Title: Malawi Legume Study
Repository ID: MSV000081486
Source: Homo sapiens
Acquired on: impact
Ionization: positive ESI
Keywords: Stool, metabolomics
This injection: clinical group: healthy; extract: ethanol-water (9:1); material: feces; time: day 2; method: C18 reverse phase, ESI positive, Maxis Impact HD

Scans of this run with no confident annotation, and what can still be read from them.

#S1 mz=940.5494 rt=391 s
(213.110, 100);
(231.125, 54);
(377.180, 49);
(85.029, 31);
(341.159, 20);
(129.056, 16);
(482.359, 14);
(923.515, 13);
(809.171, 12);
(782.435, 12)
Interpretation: Ion C45H82NO19+, likely [M+NH4]+ of C45H78O19; structure open.
Annotated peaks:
  85.029 C4H5O2+
  129.056 C6H9O3+
  231.125 C11H19O5+
  341.159 C17H25O7+
  377.180 C17H29O9+
  782.435 C33H68NO19+ loss of C12H14
  923.515 C45H79O19+ loss of NH3
Candidates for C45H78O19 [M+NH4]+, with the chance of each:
  CCCCCC1CCCCCCCCCC(=O)OC2C(O)C(C)OC(OC3C(O1)OC(C)C(O)C3O)C2OC1OC(C)C(OC2OC(C)C(O)C(O)C2O)C(O)C1OC(=O)C(C)CC, p=0.32
  CCCCCC1CCCCCCCCCC(=O)OC2C(O)C(C)OC(OC3C(O1)OC(C)C(O)C3O)C2OC1OC(C)C(OC2OC(C)C(O)C(O)C2O)C(OC(=O)C(C)CC)C1O, p=0.05
  something else, p=0.63

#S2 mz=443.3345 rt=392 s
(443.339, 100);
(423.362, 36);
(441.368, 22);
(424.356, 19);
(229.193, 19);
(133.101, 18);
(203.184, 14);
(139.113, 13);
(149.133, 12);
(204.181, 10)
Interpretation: Low-mass fragments fit 149.133 C11H17+, 139.113 C9H15O+, 133.101 C10H13+.

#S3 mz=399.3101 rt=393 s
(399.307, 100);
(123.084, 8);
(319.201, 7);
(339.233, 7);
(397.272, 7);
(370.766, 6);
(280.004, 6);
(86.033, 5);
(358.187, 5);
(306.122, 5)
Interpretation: Best ion formula, uncertain: C21H44NaO5+. Another ion of the same compound would help confirm this.

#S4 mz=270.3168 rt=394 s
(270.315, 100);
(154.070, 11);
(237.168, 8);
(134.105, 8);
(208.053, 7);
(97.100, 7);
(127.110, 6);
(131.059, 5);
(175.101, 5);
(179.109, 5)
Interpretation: Best ion formula, uncertain: C18H40N+. This scan alone may not settle the call.

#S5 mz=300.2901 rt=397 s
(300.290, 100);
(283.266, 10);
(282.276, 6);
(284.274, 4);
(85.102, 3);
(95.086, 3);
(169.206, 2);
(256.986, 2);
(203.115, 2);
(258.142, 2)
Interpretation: Ion formula C18H38NO2+; adduct and structure open.

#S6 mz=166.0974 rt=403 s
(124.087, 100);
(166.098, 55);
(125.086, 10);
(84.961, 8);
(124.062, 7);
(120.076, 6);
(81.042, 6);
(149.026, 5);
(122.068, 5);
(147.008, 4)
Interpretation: Ion C8H12N3O+, likely [M+H]+ of C8H11N3O; structure open.
Annotated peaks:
  124.087 C6H10N3+ loss of C2H2O
  166.098 C8H12N3O+ (precursor)

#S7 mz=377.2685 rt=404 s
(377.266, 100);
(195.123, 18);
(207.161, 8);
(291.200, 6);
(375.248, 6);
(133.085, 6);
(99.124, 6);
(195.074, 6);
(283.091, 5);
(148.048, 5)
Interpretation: Best ion formula, uncertain: C23H37O4+. This scan alone may not settle the call.

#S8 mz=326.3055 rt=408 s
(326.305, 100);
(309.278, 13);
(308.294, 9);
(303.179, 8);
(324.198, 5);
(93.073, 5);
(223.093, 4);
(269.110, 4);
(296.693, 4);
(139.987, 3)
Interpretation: Ion formula C20H40NO2+; adduct and structure open.
